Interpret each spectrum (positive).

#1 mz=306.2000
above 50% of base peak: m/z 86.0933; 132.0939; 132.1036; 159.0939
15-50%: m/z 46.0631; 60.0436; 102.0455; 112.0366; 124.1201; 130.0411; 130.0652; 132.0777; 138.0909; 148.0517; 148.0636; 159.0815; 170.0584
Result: Low-mass fragments fit 130.0652 C9H8N+, 60.0436 C2H6NO+. No formula scored well. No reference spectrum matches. The spectrum may be mixed. Elutes at 3.8 min.

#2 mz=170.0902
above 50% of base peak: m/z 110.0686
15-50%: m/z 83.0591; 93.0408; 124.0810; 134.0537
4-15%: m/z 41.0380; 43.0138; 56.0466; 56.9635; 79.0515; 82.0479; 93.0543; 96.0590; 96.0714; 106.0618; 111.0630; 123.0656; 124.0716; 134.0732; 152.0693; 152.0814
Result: Losses from the precursor: C2H4O2 to 110.0686. Low-mass fragments fit 93.0543 C3H9O3+, 41.0380 C3H5+. No formula scored well. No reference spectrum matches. Elutes at 3.8 min.

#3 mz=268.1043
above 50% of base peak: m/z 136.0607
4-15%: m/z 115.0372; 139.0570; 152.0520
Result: Tentatively Adenosine, Nc1ncnc2c1ncn2C1OC(CO)C(O)C1O (C10H13N5O4, [M+H]+). Elutes at 3.8 min.
Candidates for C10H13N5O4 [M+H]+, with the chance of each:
- Adenosine, Nc1ncnc2c1ncn2C1OC(CO)C(O)C1O, p=0.60
- something else, p=0.40

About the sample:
Species: Homo sapiens
Instrument: ABI Sciex 6600 TripleTOF
Study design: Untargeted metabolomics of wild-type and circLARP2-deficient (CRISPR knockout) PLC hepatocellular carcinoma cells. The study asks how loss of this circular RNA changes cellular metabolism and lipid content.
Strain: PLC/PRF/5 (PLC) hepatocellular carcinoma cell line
Genotype: wild type
Material: Cultured cells
Run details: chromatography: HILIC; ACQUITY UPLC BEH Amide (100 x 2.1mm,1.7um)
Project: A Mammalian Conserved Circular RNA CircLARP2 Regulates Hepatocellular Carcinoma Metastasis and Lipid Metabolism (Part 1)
